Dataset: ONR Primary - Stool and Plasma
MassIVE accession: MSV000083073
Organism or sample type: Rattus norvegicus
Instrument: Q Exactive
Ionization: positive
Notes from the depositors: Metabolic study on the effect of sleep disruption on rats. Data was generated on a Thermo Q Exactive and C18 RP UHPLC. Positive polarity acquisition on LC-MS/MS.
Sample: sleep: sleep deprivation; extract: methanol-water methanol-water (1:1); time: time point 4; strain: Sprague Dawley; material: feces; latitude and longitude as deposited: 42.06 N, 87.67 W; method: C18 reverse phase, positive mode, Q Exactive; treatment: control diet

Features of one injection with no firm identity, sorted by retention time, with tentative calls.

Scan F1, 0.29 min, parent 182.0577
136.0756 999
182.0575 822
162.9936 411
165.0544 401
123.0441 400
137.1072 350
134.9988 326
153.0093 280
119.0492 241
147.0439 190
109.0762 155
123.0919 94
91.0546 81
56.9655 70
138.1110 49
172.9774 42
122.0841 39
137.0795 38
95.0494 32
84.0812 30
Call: Best ion formula, uncertain: C10H9NNaO+. Another ion of the same compound would help confirm this. Much of the strong signal is not assigned to this ion.

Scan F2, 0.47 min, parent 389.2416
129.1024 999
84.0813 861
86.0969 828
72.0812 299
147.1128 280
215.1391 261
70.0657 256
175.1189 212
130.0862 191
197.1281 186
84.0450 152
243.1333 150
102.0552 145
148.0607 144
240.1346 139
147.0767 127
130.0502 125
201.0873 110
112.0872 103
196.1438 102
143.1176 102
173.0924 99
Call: By mass alone: 173.0924 C7H13N2O3+, 148.0607 C5H10NO4+, 147.1128 C6H15N2O2+, 147.0767 C5H11N2O3+, 130.0862 C6H12NO2+, 130.0502 C5H8NO3+, 129.1024 C6H13N2O+, 112.0872 C5H10N3+, 102.0552 C4H8NO2+, 86.0969 C5H12N+, 84.0813 C5H10N+, 84.0450 C4H6NO+, 72.0812 C4H10N+, 70.0657 C4H8N+. Commonly read as 86.0969 (leucine or isoleucine immonium), 84.0813 (lysine or pipecolate immonium), 84.0450 (glutamate or glutamine fragment), though other structures fit. Tentative formulas, best first: C22H33N2O4+ (score 0.12, explains 85%). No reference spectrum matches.

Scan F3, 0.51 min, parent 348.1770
86.0969 999 C5H12N+
173.1282 664 C8H17N2O2+
129.1023 399 C6H13N2O+
74.0606 283 C3H8NO+
72.0815 276 C4H10N+
84.0813 271 C5H10N+
201.1235 270 C9H17N2O3+
70.0657 239 C4H8N+
147.1127 223 C6H15N2O2+
130.0863 199 C6H12NO2+
183.1129 197 C9H15N2O2+
110.0717 194 C5H8N3+
200.1395 161 C9H18N3O2+
203.1029 161 C8H15N2O4+
231.0970 139 C9H15N2O5+
84.0449 118 C4H6NO+
168.0649 114 C8H10NO3+
185.1650 110 C10H21N2O+
140.0708 109 C7H10NO2+
130.0499 106 C5H8NO3+
69.0707 94 C5H9+
136.0763 87 C8H10NO+
Call: C14H26N3O7+; most likely C14H25N3O7 as [M+H]+. No structure assigned. A better scan would help confirm this. (p = 0.87).
Candidates for C14H25N3O7 [M+H]+, with the chance of each: Leu-Ser-Glu, CC(C)CC(N)C(=O)NC(CO)C(=O)NC(CCC(=O)O)C(=O)O, p=12% | none of these, p=88%

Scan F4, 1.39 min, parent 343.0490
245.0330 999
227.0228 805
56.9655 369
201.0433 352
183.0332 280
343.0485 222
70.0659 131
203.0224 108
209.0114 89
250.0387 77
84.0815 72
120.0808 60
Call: Reads as metal adduct ion. (p = 0.50)

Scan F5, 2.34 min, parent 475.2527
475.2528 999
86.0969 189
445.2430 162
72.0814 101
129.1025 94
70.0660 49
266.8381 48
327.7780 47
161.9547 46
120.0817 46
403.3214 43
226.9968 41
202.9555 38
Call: Neutral losses: CH2O to 445.2430. By mass alone: 129.1025 C6H13N2O+, 86.0969 C5H12N+, 72.0814 C4H10N+. Commonly read as 86.0969 (leucine or isoleucine immonium), though other structures fit. No confident formula. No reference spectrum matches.

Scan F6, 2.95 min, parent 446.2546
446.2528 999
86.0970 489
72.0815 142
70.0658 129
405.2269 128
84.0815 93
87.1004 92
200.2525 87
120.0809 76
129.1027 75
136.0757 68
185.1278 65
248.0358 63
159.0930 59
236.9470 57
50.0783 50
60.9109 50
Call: By mass alone: 136.0757 C8H10NO+, 129.1027 C6H13N2O+, 120.0809 C8H10N+, 86.0970 C5H12N+, 84.0815 C5H10N+, 70.0658 C4H8N+. Commonly read as 120.0809 (phenylalanine immonium), 86.0970 (leucine or isoleucine immonium), 84.0815 (lysine or pipecolate immonium), though other structures fit. No confident formula. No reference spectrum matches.

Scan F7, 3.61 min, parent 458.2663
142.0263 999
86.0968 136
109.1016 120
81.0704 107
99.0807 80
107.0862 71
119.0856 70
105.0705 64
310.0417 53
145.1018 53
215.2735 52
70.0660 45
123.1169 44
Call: Tentative formulas, best first: C23H41NO6P+ (score 0.76, explains 84%). The first would be C23H40NO6P as [M+H]+. Under C23H41NO6P+: fragment formulas: 145.1018 C11H13+, 142.0263 C2H9NO4P+, 123.1169 C9H15+, 119.0856 C9H11+, 109.1016 C8H13+, 107.0862 C8H11+, 105.0705 C8H9+, 99.0807 C6H11O+, 86.0968 C5H12N+, 81.0704 C6H9+, 70.0660 C4H8N+. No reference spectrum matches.

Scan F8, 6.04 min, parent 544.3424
184.0732 999 C5H15NO4P+
104.1073 862 C5H14NO+
86.0969 224 C5H12N+
544.3427 91 precursor
124.9994 89 C2H6O4P+
398.7112 65
296.8537 49
Call: Likely the lipid LPC 20:4 (C28H50NO7P, [M+H]+). (p = 0.87)

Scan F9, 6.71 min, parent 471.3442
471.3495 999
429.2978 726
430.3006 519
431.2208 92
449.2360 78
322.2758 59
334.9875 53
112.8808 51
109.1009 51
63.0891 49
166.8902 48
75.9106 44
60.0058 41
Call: Neutral losses: C3H6 to 429.2978. By mass alone: 109.1009 C8H13+. No confident formula. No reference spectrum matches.

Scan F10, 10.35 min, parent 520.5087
264.2680 999 C18H34N+
282.2773 111
265.2690 111
68.8813 55
Call: A weak lead: Cer 34:1;O2, C34H67NO3, [M+H-H2O]+. (p = 0.58)
